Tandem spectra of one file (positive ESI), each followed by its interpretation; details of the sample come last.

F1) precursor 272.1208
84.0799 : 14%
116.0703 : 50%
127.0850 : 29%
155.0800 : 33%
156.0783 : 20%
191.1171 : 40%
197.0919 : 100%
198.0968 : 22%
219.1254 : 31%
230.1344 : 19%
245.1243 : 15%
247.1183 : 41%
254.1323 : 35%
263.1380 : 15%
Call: By mass alone: 116.0703 C5H10NO2+, 84.0799 C5H10N+. No confident formula. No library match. RT 1.1 min.

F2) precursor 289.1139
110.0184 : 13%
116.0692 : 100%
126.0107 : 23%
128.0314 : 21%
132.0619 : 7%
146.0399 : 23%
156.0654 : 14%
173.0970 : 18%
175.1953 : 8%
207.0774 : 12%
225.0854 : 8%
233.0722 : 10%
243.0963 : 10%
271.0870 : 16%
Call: By mass alone: 116.0692 C5H10NO2+. No confident formula. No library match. RT 1.4 min.

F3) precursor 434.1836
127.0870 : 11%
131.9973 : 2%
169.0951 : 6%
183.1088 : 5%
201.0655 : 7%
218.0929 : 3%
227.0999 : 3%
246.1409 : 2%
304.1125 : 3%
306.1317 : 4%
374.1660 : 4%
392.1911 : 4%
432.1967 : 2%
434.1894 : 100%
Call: By mass alone: 127.0870 C6H11N2O+. No confident formula. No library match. RT 1.4 min.

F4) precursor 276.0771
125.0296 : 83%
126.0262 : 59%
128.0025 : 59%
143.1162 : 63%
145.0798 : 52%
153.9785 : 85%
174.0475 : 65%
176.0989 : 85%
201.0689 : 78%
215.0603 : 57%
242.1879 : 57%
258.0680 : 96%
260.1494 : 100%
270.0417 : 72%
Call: Ion formula probably C13H11FN3O3+. Some main peaks are unassigned, so the spectrum may be mixed. RT 1.6 min.

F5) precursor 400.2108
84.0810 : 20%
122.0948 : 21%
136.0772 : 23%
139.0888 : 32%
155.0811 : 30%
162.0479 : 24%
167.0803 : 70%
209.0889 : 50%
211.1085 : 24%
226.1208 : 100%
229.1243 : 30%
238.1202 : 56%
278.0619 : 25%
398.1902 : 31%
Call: By mass alone: 84.0810 C5H10N+. Commonly read as 84.0810 (lysine or pipecolate immonium), though other structures fit. No confident formula. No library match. RT 1.4 min.

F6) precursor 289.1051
111.0222 : 9%
116.0696 : 100% C5H10NO2+
117.0718 : 11%
128.0333 : 26% C5H6NO3+
144.0326 : 10%
146.0447 : 16% C5H8NO4+
155.0413 : 8%
173.0907 : 8% C7H13N2O3+
174.0388 : 19% C6H8NO5+
183.0754 : 11% C8H11N2O3+
225.0862 : 15% C10H13N2O4+ (CH2O2 + H2O lost)
243.1066 : 10%
271.0918 : 30% C11H15N2O6+ (H2O lost)
289.1013 : 31% C11H17N2O7+ (precursor)
Call: Ion formula probably C11H17N2O7+. A better scan would help confirm this. Confidence 0.66. RT 1.5 min.

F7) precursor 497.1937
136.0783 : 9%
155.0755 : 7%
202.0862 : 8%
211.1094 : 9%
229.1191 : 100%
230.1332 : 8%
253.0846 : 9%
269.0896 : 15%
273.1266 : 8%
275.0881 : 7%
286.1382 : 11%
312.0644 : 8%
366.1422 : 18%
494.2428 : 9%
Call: Tentative formulas, best first: C24H34KN4O3S+ (score 0.44, explains 92%). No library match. RT 1.3 min.

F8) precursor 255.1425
82.0635 : 2%
110.0704 : 2%
125.0705 : 12% C6H9N2O+
137.0723 : 2%
143.0803 : 2%
167.0816 : 2%
167.1157 : 12% C9H15N2O+ (C2H4N2O2 lost)
171.0071 : 2%
195.1122 : 81% C10H15N2O2+ (CH4N2O lost)
196.1140 : 4%
216.1014 : 2%
222.0869 : 3%
238.1176 : 100% C11H16N3O3+ (NH3 lost)
239.1207 : 13%
Call: Ion C11H19N4O3+, likely [M+H]+ of C11H18N4O3; structure open. Confidence 0.76. RT 1.5 min.
Candidates for C11H18N4O3 [M+H]+, with the chance of each: NC(=O)NCCCC1NC(=O)C2CCCN2C1=O (in silico) (0.22) | none of these (0.78)

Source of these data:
Organism: Homo sapiens
MS platform: maXis impact HD
Study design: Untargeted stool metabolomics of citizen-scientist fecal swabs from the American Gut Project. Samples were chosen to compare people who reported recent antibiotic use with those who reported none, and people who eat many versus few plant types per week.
Sample: extract: 90% ethanol-water; method: reverse-phase C18 LC-MS, maXis Impact HD qTOF; material: stool (fecal swab)
Study: American Gut Phase 1 - Metabolomics
MassIVE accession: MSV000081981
